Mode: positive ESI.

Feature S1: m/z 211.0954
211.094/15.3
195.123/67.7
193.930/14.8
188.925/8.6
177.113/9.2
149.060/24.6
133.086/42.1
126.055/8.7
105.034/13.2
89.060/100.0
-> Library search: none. No formula scored well. Low-mass fragments fit 133.086 C6H13O3+, 89.060 C4H9O2+. Often a marker: 133.086 (polyethylene glycol unit), 89.060 (polyethylene glycol unit); isomers are possible. Retention time: 32 s.

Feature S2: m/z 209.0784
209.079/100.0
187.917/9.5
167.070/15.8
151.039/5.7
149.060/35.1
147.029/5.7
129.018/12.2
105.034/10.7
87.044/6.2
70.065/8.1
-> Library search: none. No formula scored well. Low-mass fragments fit 167.070 C9H11O3+, 147.029 C5H7O5+, 129.018 C5H5O4+, 87.044 C4H7O2+, 70.065 C4H8N+. Often a marker: 70.065 (proline immonium); isomers are possible. Retention time: 49 s.

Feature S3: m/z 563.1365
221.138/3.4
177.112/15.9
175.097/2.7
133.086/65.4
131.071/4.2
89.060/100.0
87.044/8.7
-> [M+Na]+ of C24H28O14; a weak lead is COc1cc(C(=O)OCC2OC(OC(=O)c3cc(OC)c(O)c(OC)c3)C(O)C(O)C2O)cc(OC)c1O or something close to it. Likely class: Tannins. Another ion of the same compound would help confirm this. (p = 0.50). Retention time: 162 s.
Annotated peaks: 177.112 C8H17O4+; 133.086 C6H13O3+; 131.071 C6H11O3+; 89.060 C4H9O2+; 87.044 C4H7O2+

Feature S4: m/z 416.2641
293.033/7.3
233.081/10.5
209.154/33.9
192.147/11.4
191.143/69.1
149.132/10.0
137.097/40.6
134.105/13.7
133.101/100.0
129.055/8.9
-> Likely formula C21H34O7 ([M+NH4]+, ion C21H38NO7+). (p = 0.70). Retention time: 175 s.
Annotated peaks: 209.154 C13H21O2+; 191.143 C13H19O+; 149.132 C11H17+; 137.097 C9H13O+; 133.101 C10H13+; 129.055 C6H9O3+

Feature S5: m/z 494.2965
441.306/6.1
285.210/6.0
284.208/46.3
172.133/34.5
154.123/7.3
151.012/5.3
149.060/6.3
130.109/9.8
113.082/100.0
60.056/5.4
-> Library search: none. No formula scored well. Low-mass fragments fit 172.133 C9H18NO2+, 154.123 C9H16NO+, 113.082 C4H9N4+. Retention time: 227 s.

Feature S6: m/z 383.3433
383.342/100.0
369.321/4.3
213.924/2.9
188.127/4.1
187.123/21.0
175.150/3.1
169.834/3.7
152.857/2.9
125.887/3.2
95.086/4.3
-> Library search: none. No formula scored well. Low-mass fragments fit 95.086 C7H11+. Retention time: 480 s.

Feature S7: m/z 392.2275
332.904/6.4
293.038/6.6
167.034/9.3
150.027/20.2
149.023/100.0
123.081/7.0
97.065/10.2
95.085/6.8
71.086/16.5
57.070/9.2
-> Ion formula probably C18H34NO8+. The call may need more than this one scan. (p = 0.51). Retention time: 490 s.
Annotated peaks: 167.034 C8H7O4+; 149.023 C8H5O3+; 123.081 C8H11O+; 97.065 C6H9O+; 95.085 C7H11+; 71.086 C5H11+; 57.070 C4H9+

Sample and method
Organism or sample type: Homo sapiens
Mass spectrometer: Q Exactive
Run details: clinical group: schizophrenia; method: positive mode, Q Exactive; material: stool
Title: Schizophrenia and aging study
